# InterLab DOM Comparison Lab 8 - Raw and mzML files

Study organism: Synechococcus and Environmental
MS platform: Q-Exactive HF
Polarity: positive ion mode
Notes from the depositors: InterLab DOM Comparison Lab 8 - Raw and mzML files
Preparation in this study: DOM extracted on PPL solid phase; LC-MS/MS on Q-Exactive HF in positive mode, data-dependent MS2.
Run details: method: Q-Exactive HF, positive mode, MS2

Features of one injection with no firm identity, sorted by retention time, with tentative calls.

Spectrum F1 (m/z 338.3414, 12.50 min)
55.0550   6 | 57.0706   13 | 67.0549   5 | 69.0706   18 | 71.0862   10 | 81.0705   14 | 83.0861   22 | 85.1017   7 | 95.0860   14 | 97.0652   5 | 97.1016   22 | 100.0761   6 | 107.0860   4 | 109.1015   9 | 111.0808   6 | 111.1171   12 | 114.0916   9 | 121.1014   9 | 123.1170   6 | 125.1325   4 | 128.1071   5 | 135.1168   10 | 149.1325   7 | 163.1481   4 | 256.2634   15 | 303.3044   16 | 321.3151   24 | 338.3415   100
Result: C22H44NO+; most likely C22H43NO as [M+H]+. No structure assigned. Likely class: Fatty Acyls.
Peaks: 338.3415 = C22H44NO+ precursor; 321.3151 = C22H41O+ (loss of NH3); 303.3044 = C22H39+ (loss of H2O + NH3); 256.2634 = C16H34NO+ (loss of C6H10); 163.1481 = C12H19+; 149.1325 = C11H17+; 135.1168 = C10H15+; 128.1071 = C7H14NO+; 125.1325 = C9H17+; 123.1170 = C9H15+; 121.1014 = C9H13+; 114.0916 = C6H12NO+; 111.1171 = C8H15+; 111.0808 = C7H11O+; 109.1015 = C8H13+; 107.0860 = C8H11+; 100.0761 = C5H10NO+; 97.1016 = C7H13+; 97.0652 = C6H9O+; 95.0860 = C7H11+; 85.1017 = C6H13+; 83.0861 = C6H11+; 81.0705 = C6H9+; 71.0862 = C5H11+; 69.0706 = C5H9+; 67.0549 = C5H7+; 57.0706 = C4H9+; 55.0550 = C4H7+

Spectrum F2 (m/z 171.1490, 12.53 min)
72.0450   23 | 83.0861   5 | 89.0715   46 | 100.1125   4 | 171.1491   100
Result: C9H19N2O+; most likely C9H18N2O as [M+H]+. No structure assigned.
Chance of each structure for C9H18N2O [M+H]+: 3-Cyclohexyl-1,1-dimethylurea, CN(C)C(=O)NC1CCCCC1 28%; none of these 72%
Peaks: 171.1491 = C9H19N2O+ precursor; 100.1125 = C6H14N+ (loss of C3H5NO); 89.0715 = C3H9N2O+ (loss of C6H10); 83.0861 = C6H11+ (loss of C3H8N2O); 72.0450 = C3H6NO+ (loss of C6H13N)

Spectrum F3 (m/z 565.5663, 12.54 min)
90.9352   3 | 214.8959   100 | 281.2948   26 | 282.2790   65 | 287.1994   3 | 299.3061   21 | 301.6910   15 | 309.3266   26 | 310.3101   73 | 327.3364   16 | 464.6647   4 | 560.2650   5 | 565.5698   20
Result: Ion formula probably C36H73N2O2+.
Chance of each structure for C36H72N2O2 [M+H]+: N-[2-(hexadecanoylamino)ethyl]octadecanamide, CCCCCCCCCCCCCCCCCC(=O)NCCNC(=O)CCCCCCCCCCCCCCC 36%; N-[4-(hexadecanoylamino)butyl]hexadecanamide, CCCCCCCCCCCCCCCC(=O)NCCCCNC(=O)CCCCCCCCCCCCCCC 21%; none of these 43%
Peaks: 565.5698 = C36H73N2O2+ precursor; 310.3101 = C20H40NO+; 309.3266 = C20H41N2+; 299.3061 = C18H39N2O+; 282.2790 = C18H36NO+; 281.2948 = C18H37N2+

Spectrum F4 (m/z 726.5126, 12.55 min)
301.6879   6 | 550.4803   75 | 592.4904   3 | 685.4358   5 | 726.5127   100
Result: Tentatively Alpha-Galactouronosylceramide II, CCCCCCCCCCCCCCCC(O)C(COC1OC(C(=O)O)C(O)C(O)C1O)NC(=O)C(O)CCCCCCCCCCCC or a related isomer (C38H73NO10, [M+Na]+). Likely class: Sphingolipids. This ion alone may not settle the call.
Peaks: 726.5127 = C38H73NNaO10+ precursor; 550.4803 = C32H65NNaO4+

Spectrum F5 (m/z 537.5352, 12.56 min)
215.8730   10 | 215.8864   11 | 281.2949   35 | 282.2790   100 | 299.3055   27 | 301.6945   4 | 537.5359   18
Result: [M+H]+ of C34H68N2O2; probably N-[2-(hexadecanoylamino)ethyl]hexadecanamide, CCCCCCCCCCCCCCCC(=O)NCCNC(=O)CCCCCCCCCCCCCCC or a near isomer. Likely class: Fatty Acyls.
Chance of each structure for C34H68N2O2 [M+H]+: N-[2-(hexadecanoylamino)ethyl]hexadecanamide, CCCCCCCCCCCCCCCC(=O)NCCNC(=O)CCCCCCCCCCCCCCC 71%; 2-hexyl-N-[2-(2-hexyldecanoylamino)ethyl]decanamide, CCCCCCCCC(CCCCCC)C(=O)NCCNC(=O)C(CCCCCC)CCCCCCCC 4%; none of these 25%
Peaks: 537.5359 = C34H69N2O2+ precursor; 299.3055 = C18H39N2O+; 282.2790 = C18H36NO+; 281.2949 = C18H37N2+

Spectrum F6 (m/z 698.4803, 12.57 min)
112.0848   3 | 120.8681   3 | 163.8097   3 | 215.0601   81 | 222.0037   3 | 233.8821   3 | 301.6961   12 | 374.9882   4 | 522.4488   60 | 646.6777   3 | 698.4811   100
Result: The ion is C36H69NNaO10+. This ion alone may not settle the call.

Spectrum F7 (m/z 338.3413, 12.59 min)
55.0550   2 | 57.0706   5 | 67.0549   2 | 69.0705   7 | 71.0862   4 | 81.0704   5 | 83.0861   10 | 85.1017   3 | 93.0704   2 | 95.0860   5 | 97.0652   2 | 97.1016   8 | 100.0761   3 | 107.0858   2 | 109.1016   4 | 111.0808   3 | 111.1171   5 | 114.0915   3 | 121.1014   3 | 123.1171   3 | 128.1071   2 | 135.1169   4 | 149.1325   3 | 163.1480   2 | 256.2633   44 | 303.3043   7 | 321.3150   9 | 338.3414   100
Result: C22H44NO+; most likely C22H43NO as [M+H]+. No structure assigned.
Peaks: 338.3414 = C22H44NO+ precursor; 321.3150 = C22H41O+ (loss of NH3); 303.3043 = C22H39+ (loss of H2O + NH3); 256.2633 = C16H34NO+ (loss of C6H10); 163.1480 = C12H19+; 149.1325 = C11H17+; 135.1169 = C10H15+; 128.1071 = C7H14NO+; 123.1171 = C9H15+; 121.1014 = C9H13+; 114.0915 = C6H12NO+; 111.1171 = C8H15+; 111.0808 = C7H11O+; 109.1016 = C8H13+; 107.0858 = C8H11+; 100.0761 = C5H10NO+; 97.1016 = C7H13+; 97.0652 = C6H9O+; 95.0860 = C7H11+; 93.0704 = C7H9+; 85.1017 = C6H13+; 83.0861 = C6H11+; 81.0704 = C6H9+; 71.0862 = C5H11+; 69.0705 = C5H9+; 67.0549 = C5H7+; 57.0706 = C4H9+; 55.0550 = C4H7+

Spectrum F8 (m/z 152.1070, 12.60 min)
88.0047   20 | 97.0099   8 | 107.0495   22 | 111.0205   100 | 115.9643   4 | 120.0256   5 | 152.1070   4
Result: Ion formula probably C9H14NO+. Much of the strong signal is not assigned to this ion.

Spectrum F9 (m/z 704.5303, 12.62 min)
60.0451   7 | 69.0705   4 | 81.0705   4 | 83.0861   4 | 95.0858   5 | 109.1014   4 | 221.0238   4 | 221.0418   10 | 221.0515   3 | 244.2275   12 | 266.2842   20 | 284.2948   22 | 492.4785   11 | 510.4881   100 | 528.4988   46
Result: Tentatively Alpha-Galactouronosylceramide II, CCCCCCCCCCCCCCCC(O)C(COC1OC(C(=O)O)C(O)C(O)C1O)NC(=O)C(O)CCCCCCCCCCCC or a related isomer (C38H73NO10, [M+H]+). Likely class: Sphingolipids.
Chance of each structure for C38H73NO10 [M+H]+: Alpha-Galactouronosylceramide II, CCCCCCCCCCCCCCCC(O)C(COC1OC(C(=O)O)C(O)C(O)C1O)NC(=O)C(O)CCCCCCCCCCCC 69%; none of these 31%
Peaks: 528.4988 = C32H66NO4+; 510.4881 = C32H64NO3+; 492.4785 = C32H62NO2+; 284.2948 = C18H38NO+; 266.2842 = C18H36N+; 244.2275 = C14H30NO2+; 95.0858 = C7H11+; 81.0705 = C6H9+; 60.0451 = C2H6NO+

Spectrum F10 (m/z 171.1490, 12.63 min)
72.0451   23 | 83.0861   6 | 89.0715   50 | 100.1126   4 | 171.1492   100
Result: C9H19N2O+; most likely C9H18N2O as [M+H]+. No structure assigned.
Chance of each structure for C9H18N2O [M+H]+: 3-Cyclohexyl-1,1-dimethylurea, CN(C)C(=O)NC1CCCCC1 28%; none of these 72%
Peaks: 171.1492 = C9H19N2O+ precursor; 100.1126 = C6H14N+ (loss of C3H5NO); 89.0715 = C3H9N2O+ (loss of C6H10); 83.0861 = C6H11+ (loss of C3H8N2O); 72.0451 = C3H6NO+ (loss of C6H13N)

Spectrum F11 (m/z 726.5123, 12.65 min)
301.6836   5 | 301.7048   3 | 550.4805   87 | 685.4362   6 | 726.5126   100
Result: Ion formula probably C38H73NNaO10+. A better scan would help confirm this.
Chance of each structure for C38H73NO10 [M+Na]+: Alpha-Galactouronosylceramide II, CCCCCCCCCCCCCCCC(O)C(COC1OC(C(=O)O)C(O)C(O)C1O)NC(=O)C(O)CCCCCCCCCCCC 26%; CCCCCCCCCCCCCCC(O)C(O)C(COC1OC(C(=O)O)C(O)C(O)C1O)NC(=O)CCCCCCCCCCCCC (in silico) 3%; none of these 71%
Peaks: 726.5126 = C38H73NNaO10+ precursor; 550.4805 = C32H65NNaO4+

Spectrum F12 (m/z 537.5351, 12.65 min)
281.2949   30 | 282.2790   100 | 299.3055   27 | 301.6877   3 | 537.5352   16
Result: [M+H]+ of C34H68N2O2; probably N-[2-(hexadecanoylamino)ethyl]hexadecanamide, CCCCCCCCCCCCCCCC(=O)NCCNC(=O)CCCCCCCCCCCCCCC or a near isomer. Likely class: Fatty Acyls.
Chance of each structure for C34H68N2O2 [M+H]+: N-[2-(hexadecanoylamino)ethyl]hexadecanamide, CCCCCCCCCCCCCCCC(=O)NCCNC(=O)CCCCCCCCCCCCCCC 73%; 2-hexyl-N-[2-(2-hexyldecanoylamino)ethyl]decanamide, CCCCCCCCC(CCCCCC)C(=O)NCCNC(=O)C(CCCCCC)CCCCCCCC 4%; none of these 23%
Peaks: 537.5352 = C34H69N2O2+ precursor; 299.3055 = C18H39N2O+; 282.2790 = C18H36NO+; 281.2949 = C18H37N2+

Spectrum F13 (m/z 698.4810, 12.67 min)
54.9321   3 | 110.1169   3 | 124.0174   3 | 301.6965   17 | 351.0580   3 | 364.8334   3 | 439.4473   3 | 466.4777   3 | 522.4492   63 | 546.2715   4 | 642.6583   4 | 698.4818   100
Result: C36H69NNaO10+; most likely C36H69NO10 as [M+Na]+. No structure assigned. This ion alone may not settle the call.
Peaks: 698.4818 = C36H69NNaO10+ precursor; 522.4492 = C30H61NNaO4+

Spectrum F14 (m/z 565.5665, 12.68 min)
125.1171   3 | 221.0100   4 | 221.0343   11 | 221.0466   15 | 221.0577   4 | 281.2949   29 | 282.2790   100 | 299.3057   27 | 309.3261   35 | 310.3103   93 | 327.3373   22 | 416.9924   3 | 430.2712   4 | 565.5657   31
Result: [M+H]+ of C36H72N2O2; probably N-[2-(hexadecanoylamino)ethyl]octadecanamide, CCCCCCCCCCCCCCCCCC(=O)NCCNC(=O)CCCCCCCCCCCCCCC or a near isomer.
Chance of each structure for C36H72N2O2 [M+H]+: N-[2-(hexadecanoylamino)ethyl]octadecanamide, CCCCCCCCCCCCCCCCCC(=O)NCCNC(=O)CCCCCCCCCCCCCCC 72%; none of these 28%
Peaks: 565.5657 = C36H73N2O2+ precursor; 327.3373 = C20H43N2O+; 310.3103 = C20H40NO+; 309.3261 = C20H41N2+; 299.3057 = C18H39N2O+; 282.2790 = C18H36NO+; 281.2949 = C18H37N2+

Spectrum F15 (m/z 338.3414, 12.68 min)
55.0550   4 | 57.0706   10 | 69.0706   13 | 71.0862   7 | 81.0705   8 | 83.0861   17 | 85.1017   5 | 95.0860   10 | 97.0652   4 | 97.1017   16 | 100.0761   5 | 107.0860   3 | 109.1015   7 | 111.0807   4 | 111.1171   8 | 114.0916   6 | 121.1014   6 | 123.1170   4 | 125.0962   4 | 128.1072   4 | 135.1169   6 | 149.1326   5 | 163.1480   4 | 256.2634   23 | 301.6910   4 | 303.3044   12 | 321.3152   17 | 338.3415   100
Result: Likely the lipid FA 22:1 amide (C22H43NO, [M+H]+).
Peaks: 338.3415 = C22H44NO+ precursor; 321.3152 = C22H41O+ (loss of NH3); 303.3044 = C22H39+ (loss of H2O + NH3); 256.2634 = C16H34NO+ (loss of C6H10); 163.1480 = C12H19+; 149.1326 = C11H17+; 135.1169 = C10H15+; 128.1072 = C7H14NO+; 125.0962 = C8H13O+; 123.1170 = C9H15+; 121.1014 = C9H13+; 114.0916 = C6H12NO+; 111.1171 = C8H15+; 111.0807 = C7H11O+; 109.1015 = C8H13+; 107.0860 = C8H11+; 100.0761 = C5H10NO+; 97.1017 = C7H13+; 97.0652 = C6H9O+; 95.0860 = C7H11+; 85.1017 = C6H13+; 83.0861 = C6H11+; 81.0705 = C6H9+; 71.0862 = C5H11+; 69.0706 = C5H9+; 57.0706 = C4H9+; 55.0550 = C4H7+
